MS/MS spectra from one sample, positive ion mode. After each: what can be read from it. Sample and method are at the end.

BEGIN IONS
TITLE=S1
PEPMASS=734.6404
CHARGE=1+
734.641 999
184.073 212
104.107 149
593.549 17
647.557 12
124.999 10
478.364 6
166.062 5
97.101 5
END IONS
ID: A weak lead: PC O-34:0, C42H88NO6P, [M+H]+. (p = 0.57). Observed at 23.0 min.
Peaks: 734.641 precursor; 184.073 C5H15NO4P+; 124.999 C2H6O4P+; 104.107 C5H14NO+

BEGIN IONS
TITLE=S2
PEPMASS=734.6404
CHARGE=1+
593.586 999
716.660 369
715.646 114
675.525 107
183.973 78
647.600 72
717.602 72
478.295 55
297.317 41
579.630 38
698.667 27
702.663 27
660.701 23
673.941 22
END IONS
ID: Ion formula probably C42H89NO6P+. A better scan would help confirm this. (p = 0.78). Observed at 23.0 min.
Peaks: 593.586 C39H77O3+

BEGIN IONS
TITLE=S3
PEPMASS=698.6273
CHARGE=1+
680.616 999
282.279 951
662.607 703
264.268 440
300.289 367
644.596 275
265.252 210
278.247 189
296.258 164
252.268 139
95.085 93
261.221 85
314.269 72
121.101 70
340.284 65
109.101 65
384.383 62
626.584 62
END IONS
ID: C42H84NO6+; most likely C42H83NO6 as [M+H]+. No structure assigned. Likely class: Sphingolipids. (p = 0.96). Observed at 23.0 min.
Peaks: 680.616 C42H82NO5+ (loss of H2O); 662.607 C42H80NO4+ (loss of 2 H2O); 644.596 C42H78NO3+ (loss of 3 H2O); 626.584 C42H76NO2+ (loss of H8O4); 384.383 C24H50NO2+; 340.284 C20H38NO3+; 314.269 C18H36NO3+; 300.289 C18H38NO2+; 296.258 C18H34NO2+; 282.279 C18H36NO+; 278.247 C18H32NO+; 265.252 C18H33O+; 264.268 C18H34N+; 261.221 C18H29O+; 252.268 C17H34N+; 121.101 C9H13+; 109.101 C8H13+; 95.085 C7H11+

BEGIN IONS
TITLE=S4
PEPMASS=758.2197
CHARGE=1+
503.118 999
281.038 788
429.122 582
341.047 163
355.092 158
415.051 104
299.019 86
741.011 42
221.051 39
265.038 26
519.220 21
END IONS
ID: Reads as siloxane background ion. A better scan would help confirm this. (p = 0.93). Observed at 23.0 min.

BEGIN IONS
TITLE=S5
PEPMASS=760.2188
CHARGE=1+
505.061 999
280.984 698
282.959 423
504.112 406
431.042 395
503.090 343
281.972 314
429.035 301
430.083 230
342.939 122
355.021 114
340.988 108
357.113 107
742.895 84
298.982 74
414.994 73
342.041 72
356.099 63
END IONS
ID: Reads as siloxane background ion. A better scan would help confirm this. (p = 0.93). Observed at 23.0 min.

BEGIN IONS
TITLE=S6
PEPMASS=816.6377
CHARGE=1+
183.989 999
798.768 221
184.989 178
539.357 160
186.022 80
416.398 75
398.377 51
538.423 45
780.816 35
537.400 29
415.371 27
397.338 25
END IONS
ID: Ion formula probably C46H89NO8P+. The selected precursor is its M+2 isotope peak. Observed at 23.0 min.

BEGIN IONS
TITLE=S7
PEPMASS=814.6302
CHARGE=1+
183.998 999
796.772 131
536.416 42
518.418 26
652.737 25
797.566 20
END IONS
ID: Ion formula probably C46H89NO8P+. Observed at 23.1 min.

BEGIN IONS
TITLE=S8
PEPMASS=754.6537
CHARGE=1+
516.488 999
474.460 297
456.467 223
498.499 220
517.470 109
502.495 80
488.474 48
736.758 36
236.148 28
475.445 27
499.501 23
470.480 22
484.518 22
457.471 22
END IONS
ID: C45H88NO7+; most likely C45H87NO7 as [M+H]+. No structure assigned. Likely class: Glycerolipids. A better scan would help confirm this. (p = 0.93). Observed at 23.1 min.
Peaks: 516.488 C35H64O2+•; 456.467 C33H60+•

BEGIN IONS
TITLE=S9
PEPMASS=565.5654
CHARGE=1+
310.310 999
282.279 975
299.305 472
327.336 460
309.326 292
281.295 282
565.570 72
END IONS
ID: [M+H]+ of C36H72N2O2; probably N-[2-(hexadecanoylamino)ethyl]octadecanamide, CCCCCCCCCCCCCCCCCC(=O)NCCNC(=O)CCCCCCCCCCCCCCC or a near isomer. Likely class: Fatty Acyls. (p = 0.73). Observed at 23.2 min.
Candidates for C36H72N2O2 [M+H]+, with the chance of each: N-[2-(hexadecanoylamino)ethyl]octadecanamide, CCCCCCCCCCCCCCCCCC(=O)NCCNC(=O)CCCCCCCCCCCCCCC: 0.73; other: 0.27
Peaks: 565.570 precursor; 327.336 C20H43N2O+; 310.310 C20H40NO+; 309.326 C20H41N2+; 299.305 C18H39N2O+; 282.279 C18H36NO+; 281.295 C18H37N2+

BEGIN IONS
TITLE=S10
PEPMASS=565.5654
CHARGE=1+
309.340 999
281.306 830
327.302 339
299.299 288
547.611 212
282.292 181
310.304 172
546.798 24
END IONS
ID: The ion is C36H73N2O2+. A better scan would help confirm this. Observed at 23.2 min.

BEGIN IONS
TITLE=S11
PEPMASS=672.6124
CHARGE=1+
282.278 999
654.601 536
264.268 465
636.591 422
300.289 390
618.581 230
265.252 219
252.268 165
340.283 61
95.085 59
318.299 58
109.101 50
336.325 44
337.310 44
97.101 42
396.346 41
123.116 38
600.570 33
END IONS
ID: A weak lead: Cer 40:0;O5, C40H81NO6, [M+H]+. (p = 0.68). Observed at 23.2 min.
Peaks: 654.601 C40H80NO5+ (loss of H2O); 636.591 C40H78NO4+ (loss of 2 H2O); 618.581 C40H76NO3+ (loss of 3 H2O); 340.283 C20H38NO3+; 337.310 C22H41O2+; 336.325 C22H42NO+; 318.299 C18H40NO3+; 300.289 C18H38NO2+; 282.278 C18H36NO+; 265.252 C18H33O+; 264.268 C18H34N+; 252.268 C17H34N+; 109.101 C8H13+; 97.101 C7H13+; 95.085 C7H11+

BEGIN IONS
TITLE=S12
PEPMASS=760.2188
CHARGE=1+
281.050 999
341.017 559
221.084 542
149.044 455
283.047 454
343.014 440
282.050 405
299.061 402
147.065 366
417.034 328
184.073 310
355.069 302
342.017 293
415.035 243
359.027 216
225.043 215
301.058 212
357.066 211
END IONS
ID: Fragments with one fitting formula: 149.044 C5H9O5+, 147.065 C6H11O4+. Observed at 23.2 min.

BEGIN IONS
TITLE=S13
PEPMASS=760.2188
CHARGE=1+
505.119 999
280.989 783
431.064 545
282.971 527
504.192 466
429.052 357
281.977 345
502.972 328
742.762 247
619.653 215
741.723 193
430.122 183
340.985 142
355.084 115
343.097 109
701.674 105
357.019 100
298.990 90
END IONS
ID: Reads as siloxane background ion. A better scan would help confirm this. (p = 0.93). Observed at 23.2 min.

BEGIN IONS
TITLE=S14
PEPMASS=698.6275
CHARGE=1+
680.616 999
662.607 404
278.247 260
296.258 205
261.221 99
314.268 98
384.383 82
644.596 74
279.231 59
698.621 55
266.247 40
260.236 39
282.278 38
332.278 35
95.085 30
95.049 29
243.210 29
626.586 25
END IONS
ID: C42H84NO6+; most likely C42H83NO6 as [M+H]+. No structure assigned. (p = 0.99). Observed at 23.2 min.
Peaks: 698.621 precursor; 680.616 C42H82NO5+ (loss of H2O); 662.607 C42H80NO4+ (loss of 2 H2O); 644.596 C42H78NO3+ (loss of 3 H2O); 384.383 C24H50NO2+; 314.268 C18H36NO3+; 296.258 C18H34NO2+; 279.231 C18H31O2+; 278.247 C18H32NO+; 261.221 C18H29O+

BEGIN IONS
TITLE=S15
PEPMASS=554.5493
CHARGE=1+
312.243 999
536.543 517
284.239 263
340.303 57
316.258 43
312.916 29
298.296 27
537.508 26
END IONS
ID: The ion is C35H72NO3+. A better scan would help confirm this. Some main peaks are unassigned, so the spectrum may be mixed. Observed at 23.3 min.

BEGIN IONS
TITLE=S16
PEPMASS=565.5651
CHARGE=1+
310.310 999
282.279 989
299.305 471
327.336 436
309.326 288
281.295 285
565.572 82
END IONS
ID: [M+H]+ of C36H72N2O2; probably N-[2-(hexadecanoylamino)ethyl]octadecanamide, CCCCCCCCCCCCCCCCCC(=O)NCCNC(=O)CCCCCCCCCCCCCCC or a near isomer. Likely class: Fatty Acyls. (p = 0.73). Observed at 23.3 min.
Candidates for C36H72N2O2 [M+H]+, with the chance of each: N-[2-(hexadecanoylamino)ethyl]octadecanamide, CCCCCCCCCCCCCCCCCC(=O)NCCNC(=O)CCCCCCCCCCCCCCC: 0.73; other: 0.27
Peaks: 565.572 precursor; 327.336 C20H43N2O+; 310.310 C20H40NO+; 309.326 C20H41N2+; 299.305 C18H39N2O+; 282.279 C18H36NO+; 281.295 C18H37N2+

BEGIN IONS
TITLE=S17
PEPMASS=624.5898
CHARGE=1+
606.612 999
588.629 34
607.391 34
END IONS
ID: The ion is C39H78NO4+. A better scan would help confirm this. Some main peaks are unassigned, so the spectrum may be mixed. Observed at 23.3 min.

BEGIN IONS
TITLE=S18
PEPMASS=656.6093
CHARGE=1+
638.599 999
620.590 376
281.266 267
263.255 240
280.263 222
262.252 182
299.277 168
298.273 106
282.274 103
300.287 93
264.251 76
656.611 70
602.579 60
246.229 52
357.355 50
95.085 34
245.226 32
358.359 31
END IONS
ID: Mass differences fit H2O to 638.599, 2 H2O to 620.590. Observed at 23.4 min.

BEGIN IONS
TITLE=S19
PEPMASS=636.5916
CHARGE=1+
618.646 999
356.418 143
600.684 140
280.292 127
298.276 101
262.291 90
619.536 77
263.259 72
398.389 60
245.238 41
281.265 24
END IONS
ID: The ion is C40H78NO4+. A better scan would help confirm this. Some main peaks are unassigned, so the spectrum may be mixed. Observed at 23.4 min.

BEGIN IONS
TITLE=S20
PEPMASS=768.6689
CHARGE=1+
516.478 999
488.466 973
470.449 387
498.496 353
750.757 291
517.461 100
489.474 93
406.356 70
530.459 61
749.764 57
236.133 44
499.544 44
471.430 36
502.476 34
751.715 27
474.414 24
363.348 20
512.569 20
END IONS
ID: The ion is C46H90NO7+. A better scan would help confirm this. Observed at 23.5 min.

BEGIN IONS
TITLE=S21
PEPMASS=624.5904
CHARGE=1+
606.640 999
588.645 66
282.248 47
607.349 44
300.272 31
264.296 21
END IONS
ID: Ion formula probably C39H78NO4+. Observed at 23.5 min.

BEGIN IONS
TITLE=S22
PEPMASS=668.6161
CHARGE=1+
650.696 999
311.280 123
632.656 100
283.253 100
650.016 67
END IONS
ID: Ion formula probably C41H82NO5+. Some main peaks are unassigned, so the spectrum may be mixed. Observed at 23.5 min.

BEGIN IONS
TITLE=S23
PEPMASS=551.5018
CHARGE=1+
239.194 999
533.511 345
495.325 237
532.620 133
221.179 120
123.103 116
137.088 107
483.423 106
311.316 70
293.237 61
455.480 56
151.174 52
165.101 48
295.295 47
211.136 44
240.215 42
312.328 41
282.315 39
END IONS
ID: The ion is C35H67O4+. A better scan would help confirm this. Observed at 23.5 min.

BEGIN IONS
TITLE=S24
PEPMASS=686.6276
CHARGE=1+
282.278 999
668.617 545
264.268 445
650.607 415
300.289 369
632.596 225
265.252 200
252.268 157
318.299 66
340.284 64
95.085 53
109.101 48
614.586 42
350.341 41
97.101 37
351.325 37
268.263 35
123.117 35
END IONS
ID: A weak lead: Cer 41:0;O5, C41H83NO6, [M+H]+. (p = 0.78). Observed at 23.5 min.
Peaks: 668.617 C41H82NO5+ (loss of H2O); 650.607 C41H80NO4+ (loss of 2 H2O); 632.596 C41H78NO3+ (loss of 3 H2O); 614.586 C41H76NO2+ (loss of H8O4); 350.341 C23H44NO+; 340.284 C20H38NO3+; 318.299 C18H40NO3+; 300.289 C18H38NO2+; 282.278 C18H36NO+; 265.252 C18H33O+; 264.268 C18H34N+; 252.268 C17H34N+; 109.101 C8H13+; 95.085 C7H11+

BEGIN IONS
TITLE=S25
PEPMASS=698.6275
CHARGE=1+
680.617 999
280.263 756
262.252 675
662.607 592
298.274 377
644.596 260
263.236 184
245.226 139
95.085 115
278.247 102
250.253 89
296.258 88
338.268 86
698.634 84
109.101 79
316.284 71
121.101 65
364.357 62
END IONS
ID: C42H84NO6+; most likely C42H83NO6 as [M+H]+. No structure assigned. Likely class: Sphingolipids. (p = 0.99). Observed at 23.6 min.
Peaks: 698.634 precursor; 680.617 C42H82NO5+ (loss of H2O); 662.607 C42H80NO4+ (loss of 2 H2O); 644.596 C42H78NO3+ (loss of 3 H2O); 364.357 C24H46NO+; 338.268 C20H36NO3+; 316.284 C18H38NO3+; 298.274 C18H36NO2+; 296.258 C18H34NO2+; 280.263 C18H34NO+; 278.247 C18H32NO+; 263.236 C18H31O+; 262.252 C18H32N+; 250.253 C17H32N+; 245.226 C18H29+; 121.101 C9H13+; 109.101 C8H13+; 95.085 C7H11+

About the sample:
Source given for the study: soil microbial community
Mass spectrometer: LTQ Orbitrap Velos Pro
Method: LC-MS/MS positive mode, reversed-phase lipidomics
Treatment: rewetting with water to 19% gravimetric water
Material: arid grassland soil
Time: 180 min after wet-up
Title: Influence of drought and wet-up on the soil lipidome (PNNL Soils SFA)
Keywords: soil lipidomics, drought, wet-up
MassIVE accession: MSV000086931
